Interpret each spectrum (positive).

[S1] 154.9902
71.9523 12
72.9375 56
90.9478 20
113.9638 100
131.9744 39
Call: Likely inorganic or metal-containing ion. Eluted at 303 s.

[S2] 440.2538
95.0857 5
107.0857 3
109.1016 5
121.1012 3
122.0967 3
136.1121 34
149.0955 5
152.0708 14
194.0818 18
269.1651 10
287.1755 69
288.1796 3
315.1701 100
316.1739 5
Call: Tentative composition C25H34N3O4+. This spectrum alone may not be enough to confirm it. Eluted at 305 s.

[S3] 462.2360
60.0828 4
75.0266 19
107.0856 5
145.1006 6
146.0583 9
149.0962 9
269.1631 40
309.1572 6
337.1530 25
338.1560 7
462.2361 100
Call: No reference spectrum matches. Formula: undetermined. Fragments with one fitting formula: 149.0962 C10H13O+, 145.1006 C11H13+, 107.0856 C8H11+. Eluted at 305 s.

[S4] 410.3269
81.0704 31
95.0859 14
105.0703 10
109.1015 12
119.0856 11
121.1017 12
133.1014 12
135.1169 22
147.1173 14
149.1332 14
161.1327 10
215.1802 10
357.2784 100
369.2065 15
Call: Assigned ions: 357.2784 C24H37O2+, 135.1169 C10H15+, 81.0704 C6H9+. [M+NH4]+ of C24H40O4; probably Deoxycholic acid, CC(CCC(=O)O)C1CCC2C3CCC4CC(O)CCC4(C)C3CC(O)C12C or a near isomer. Class: Steroids and steroid derivatives. Eluted at 306 s.
Ranked candidates for C24H40O4 [M+NH4]+: Deoxycholic acid, CC(CCC(=O)O)C1CCC2C3CCC4CC(O)CCC4(C)C3CC(O)C12C, p=19% | Hyodeoxycholic acid, CC(CCC(=O)O)C1CCC2C3CC(O)C4CC(O)CCC4(C)C3CCC12C, p=8% | ChenoDeoxyCholic acid, CC(CCC(=O)O)C1CCC2C3C(O)CC4CC(O)CCC4(C)C3CCC12C, p=8% | CC(CCC(=O)O)C1CCC2C3CCC4CC(O)CCC4(C)C3C(O)CC12C, p=4% | 11beta,12beta-Dihydroxy-5beta-cholan-24-oic Acid, CC(CCC(=O)O)C1CCC2C3CCC4CCCCC4(C)C3C(O)C(O)C12C, p=4% | other, p=57%

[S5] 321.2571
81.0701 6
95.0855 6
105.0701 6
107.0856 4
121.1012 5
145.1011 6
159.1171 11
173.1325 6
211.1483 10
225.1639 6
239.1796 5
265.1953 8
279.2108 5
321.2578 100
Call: Tentative composition C24H33+. This scan alone may not settle the call. Eluted at 306 s.
Ranked candidates for C24H36O2 [M+H-2H2O]+: CC12CCC(O)CC1=CC(O)C1C2CCC2(C)C(C3=CCCC3)CCC12, p=26% | CC#CC(C)(O)C1CCC2C3CC=C4CC(O)CCC4(C)C3CCC21C, p=5% | CC12CCC(C3=CCCC3)CC1=CC(O)C1C2CCC2(C)C(O)CCC12, p=5% | C=CCC1(O)CC2C3CC=C4CC(O)CCC4(C)C3CCC2(C)C1=CC, p=3% | other, p=61%

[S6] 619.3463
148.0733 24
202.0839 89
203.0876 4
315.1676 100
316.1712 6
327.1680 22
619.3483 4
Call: Assigned ions: 202.0839 C10H13NNaO2+, 148.0733 C7H11NNaO+. [M+Na]+ of C33H48N4O6, probably Stercobilinogen, CCC1C(=O)NC(Cc2[nH]c(Cc3[nH]c(CC4NC(=O)C(C)C4CC)c(C)c3CCC(=O)O)c(CCC(=O)O)c2C)C1C. Eluted at 309 s.
Ranked candidates for C33H48N4O6 [M+Na]+: Stercobilinogen, CCC1C(=O)NC(Cc2[nH]c(Cc3[nH]c(CC4NC(=O)C(C)C4CC)c(C)c3CCC(=O)O)c(CCC(=O)O)c2C)C1C, p=77% | other, p=23%

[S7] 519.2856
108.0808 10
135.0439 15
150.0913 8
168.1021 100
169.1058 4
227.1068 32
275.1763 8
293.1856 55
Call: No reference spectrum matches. Ranked ion formulas (unconfirmed): C31H39N2O5+ 0.34. Fragments with one fitting formula: 150.0913 C9H12NO+, 108.0808 C7H10N+. Eluted at 309 s.

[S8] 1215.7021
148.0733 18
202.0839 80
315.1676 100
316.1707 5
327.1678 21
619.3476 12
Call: Tentative composition C66H96N8NaO12+. Class: Tetrapyrroles and derivatives. Eluted at 310 s.
Ranked candidates for C33H48N4O6 [2M+Na]+: Stercobilinogen, CCC1C(=O)NC(Cc2[nH]c(Cc3[nH]c(CC4NC(=O)C(C)C4CC)c(C)c3CCC(=O)O)c(CCC(=O)O)c2C)C1C, p=30% | other, p=70%

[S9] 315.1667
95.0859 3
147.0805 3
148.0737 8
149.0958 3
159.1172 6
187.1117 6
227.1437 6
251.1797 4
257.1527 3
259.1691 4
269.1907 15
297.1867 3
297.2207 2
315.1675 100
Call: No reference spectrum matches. Formula: undetermined. Fragments with one fitting formula: 159.1172 C12H15+, 95.0859 C7H11+. Eluted at 310 s.

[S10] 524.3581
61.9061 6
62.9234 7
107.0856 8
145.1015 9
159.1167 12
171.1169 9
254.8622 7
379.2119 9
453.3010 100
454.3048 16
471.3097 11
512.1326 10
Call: C29H50NO7+; most likely C29H46O7 as [M+NH4]+. No structure assigned. Class: Steroids and steroid derivatives. Eluted at 312 s.
Ranked candidates for C29H46O7 [M+NH4]+: CC(CCC(=O)OC1CCCOC1=O)C1CCC2C3C(O)CC4CC(O)CCC4(C)C3CC(O)C12C (in silico), p=7% | COC(=O)CCC(C)C1CCC2C3C(O)CC4CC(O)C(C(C)=O)C(C(C)=O)C4(C)C3CC(O)C12C, p=4% | CC(CCC(=O)OC1CCOC(=O)C1)C1CCC2C3C(O)CC4CC(O)CCC4(C)C3CC(O)C12C (in silico), p=3% | other, p=86%

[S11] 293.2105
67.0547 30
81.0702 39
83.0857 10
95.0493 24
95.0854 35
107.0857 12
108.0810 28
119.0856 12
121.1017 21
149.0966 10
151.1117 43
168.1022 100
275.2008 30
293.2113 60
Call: Main product ions: 151.1117 C10H15O+, 81.0702 C6H9+. Ion formula C18H29O3+; adduct and structure open. Class: Fatty Acyls. Eluted at 312 s.

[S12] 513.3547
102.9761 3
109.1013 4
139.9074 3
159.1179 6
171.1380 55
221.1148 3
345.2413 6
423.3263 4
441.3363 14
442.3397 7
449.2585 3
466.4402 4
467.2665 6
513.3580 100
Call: C30H50NaO5+; most likely C30H50O5 as [M+Na]+. No structure assigned. This scan alone may not settle the call. Eluted at 315 s.
Ranked candidates for C30H50O5 [M+Na]+: Cycloastragenol, CC(C)(O)C1CCC(C)(C2C(O)CC3(C)C4CC(O)C5C(C)(C)C(O)CCC56CC46CCC23C)O1, p=40% | Fasciculol H, CC(CCC(O)C(C)(C)O)C1CCC2(C)C3=C(CC(=O)C12C)C1(C)CC(O)C(O)C(C)(C)C1CC3, p=3% | other, p=57%

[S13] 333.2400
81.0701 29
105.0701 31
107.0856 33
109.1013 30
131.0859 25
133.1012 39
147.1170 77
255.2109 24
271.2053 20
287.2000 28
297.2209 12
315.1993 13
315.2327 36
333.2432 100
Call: C21H33O3+; most likely C21H32O3 as [M+H]+. No structure assigned. Class: Steroids and steroid derivatives. Eluted at 315 s.
Ranked candidates for C21H32O3 [M+H]+: Alfaxalone, CC(=O)C1CCC2C3CCC4CC(O)CCC4(C)C3C(=O)CC12C, p=30% | CC(=O)C1=CCC2C3CCC4CC(O)C(O)CC4(C)C3CCC12C, p=13% | 21-Hydroxypregnenolone, CC12CCC(O)CC1=CCC1C2CCC2(C)C(C(=O)CO)CCC12, p=12% | CC(=O)C1CCC2C3CC(O)=C4CC(O)CCC4(C)C3CCC12C, p=8% | other, p=37%

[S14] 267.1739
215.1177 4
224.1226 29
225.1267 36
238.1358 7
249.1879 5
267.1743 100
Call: Tentative composition C19H23O+. Eluted at 316 s.

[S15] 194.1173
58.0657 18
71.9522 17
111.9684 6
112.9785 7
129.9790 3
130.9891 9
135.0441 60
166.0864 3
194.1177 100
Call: Peaks explained: 135.0441 C8H7O2+, 58.0657 C3H8N+. C11H16NO2+; most likely C11H16NO2 as [M]+. No structure assigned. Eluted at 316 s.
Ranked candidates for C11H16NO2 [M]+: (4-carboxyphenyl)methyl-trimethylazanium, C[N+](C)(C)Cc1ccc(C(=O)O)cc1, p=48% | (3-carboxyphenyl)methyl-trimethylazanium, C[N+](C)(C)Cc1cccc(C(=O)O)c1, p=3% | other, p=49%

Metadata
Species: Rattus norvegicus
MS platform: Q Exactive
Study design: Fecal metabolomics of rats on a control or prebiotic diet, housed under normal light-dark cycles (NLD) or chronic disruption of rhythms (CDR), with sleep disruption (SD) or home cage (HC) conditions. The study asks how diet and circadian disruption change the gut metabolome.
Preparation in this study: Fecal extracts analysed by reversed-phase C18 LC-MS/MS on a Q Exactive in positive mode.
Sample: setting: chronic disruption of rhythms; material: feces; treatment: prebiotic diet
Study: ONR Primary - Rat - fecal
